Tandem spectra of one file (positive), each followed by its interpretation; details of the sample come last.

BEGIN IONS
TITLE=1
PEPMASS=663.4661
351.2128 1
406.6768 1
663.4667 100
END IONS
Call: Ion formula probably C33H68NaO11+. Another ion of the same compound would help confirm this. Estimated probability 0.83. RT 397 s.

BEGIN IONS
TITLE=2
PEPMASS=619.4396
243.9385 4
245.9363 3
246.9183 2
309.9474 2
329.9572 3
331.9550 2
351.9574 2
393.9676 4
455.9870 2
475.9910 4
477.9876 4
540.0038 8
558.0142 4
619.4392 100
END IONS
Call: Composition C31H64NaO10+; not identified further. Another ion of the same compound would help confirm this. RT 397 s.

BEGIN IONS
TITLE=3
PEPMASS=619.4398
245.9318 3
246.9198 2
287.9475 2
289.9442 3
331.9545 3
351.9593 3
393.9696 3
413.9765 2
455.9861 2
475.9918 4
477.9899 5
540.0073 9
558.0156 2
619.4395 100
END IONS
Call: Composition C31H64NaO10+; not identified further. Another ion of the same compound would help confirm this. RT 399 s.

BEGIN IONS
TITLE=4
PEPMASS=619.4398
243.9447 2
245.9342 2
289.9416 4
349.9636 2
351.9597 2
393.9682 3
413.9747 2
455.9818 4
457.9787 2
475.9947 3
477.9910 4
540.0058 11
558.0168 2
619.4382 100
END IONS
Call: Composition C31H64NaO10+; not identified further. Another ion of the same compound would help confirm this. RT 400 s.

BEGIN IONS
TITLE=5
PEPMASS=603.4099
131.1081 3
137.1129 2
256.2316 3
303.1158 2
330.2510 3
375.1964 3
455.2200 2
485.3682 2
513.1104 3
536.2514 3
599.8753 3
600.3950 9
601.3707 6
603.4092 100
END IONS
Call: Ion formula probably C30H60NaO10+. Another ion of the same compound would help confirm this. RT 405 s.

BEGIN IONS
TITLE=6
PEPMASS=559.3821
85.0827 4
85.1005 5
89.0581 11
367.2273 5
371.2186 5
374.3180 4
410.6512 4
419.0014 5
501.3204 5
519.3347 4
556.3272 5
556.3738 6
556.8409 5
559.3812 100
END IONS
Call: Ion formula probably C28H56NaO9+. A better scan would help confirm this. RT 405 s.

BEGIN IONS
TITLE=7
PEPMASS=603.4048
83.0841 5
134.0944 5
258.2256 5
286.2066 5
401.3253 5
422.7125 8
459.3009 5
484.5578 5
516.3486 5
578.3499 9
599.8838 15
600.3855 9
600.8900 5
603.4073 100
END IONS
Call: Ion formula probably C30H60NaO10+. Another ion of the same compound would help confirm this. RT 406 s.

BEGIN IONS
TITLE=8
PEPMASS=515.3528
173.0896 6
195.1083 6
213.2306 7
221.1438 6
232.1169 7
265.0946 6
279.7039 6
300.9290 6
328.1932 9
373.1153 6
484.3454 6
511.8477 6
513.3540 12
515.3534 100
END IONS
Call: Ion formula probably C26H52NaO8+. A better scan would help confirm this. RT 408 s.

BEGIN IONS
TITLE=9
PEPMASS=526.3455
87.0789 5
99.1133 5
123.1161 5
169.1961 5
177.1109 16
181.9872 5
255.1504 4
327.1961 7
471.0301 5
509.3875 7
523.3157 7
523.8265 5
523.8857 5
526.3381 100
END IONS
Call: Small ions: 123.1161 C9H15+. RT 408 s.

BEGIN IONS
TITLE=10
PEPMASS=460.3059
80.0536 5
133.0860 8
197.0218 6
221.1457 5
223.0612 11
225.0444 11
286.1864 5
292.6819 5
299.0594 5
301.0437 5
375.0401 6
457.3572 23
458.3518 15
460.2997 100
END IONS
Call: Small ions: 133.0860 C6H13O3+. Often a marker: 133.0860 (polyethylene glycol unit); isomers are possible. RT 409 s.

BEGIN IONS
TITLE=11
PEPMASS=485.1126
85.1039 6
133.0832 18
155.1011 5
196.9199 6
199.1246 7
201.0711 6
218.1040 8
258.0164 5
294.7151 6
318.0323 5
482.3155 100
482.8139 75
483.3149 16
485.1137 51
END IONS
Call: Ion formula probably C23H21F3N2NaO3S+. Another ion of the same compound would help confirm this. Some main peaks are unassigned, so the spectrum may be mixed. RT 410 s.

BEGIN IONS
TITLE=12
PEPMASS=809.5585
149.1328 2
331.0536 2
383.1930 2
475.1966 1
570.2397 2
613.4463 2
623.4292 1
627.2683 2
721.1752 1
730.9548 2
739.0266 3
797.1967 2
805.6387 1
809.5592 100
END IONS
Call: Ion formula probably C43H83KN2O7P+. Another ion of the same compound would help confirm this. RT 410 s.

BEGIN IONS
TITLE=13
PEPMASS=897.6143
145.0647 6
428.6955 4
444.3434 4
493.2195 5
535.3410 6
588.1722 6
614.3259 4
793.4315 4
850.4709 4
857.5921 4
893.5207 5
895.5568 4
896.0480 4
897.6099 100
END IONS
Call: Ion formula probably C44H90NaO16+. Another ion of the same compound would help confirm this. RT 411 s.

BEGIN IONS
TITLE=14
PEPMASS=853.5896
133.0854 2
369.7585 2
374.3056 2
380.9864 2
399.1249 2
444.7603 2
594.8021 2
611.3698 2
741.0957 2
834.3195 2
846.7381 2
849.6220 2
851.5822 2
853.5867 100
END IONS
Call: Ion formula probably C42H86NaO15+. Another ion of the same compound would help confirm this. RT 411 s.

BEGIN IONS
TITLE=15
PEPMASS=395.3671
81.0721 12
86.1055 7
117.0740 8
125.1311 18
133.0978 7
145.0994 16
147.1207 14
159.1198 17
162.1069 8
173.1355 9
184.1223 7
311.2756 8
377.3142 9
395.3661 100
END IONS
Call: Composition C29H47+; not identified further. A better scan would help confirm this. RT 412 s.
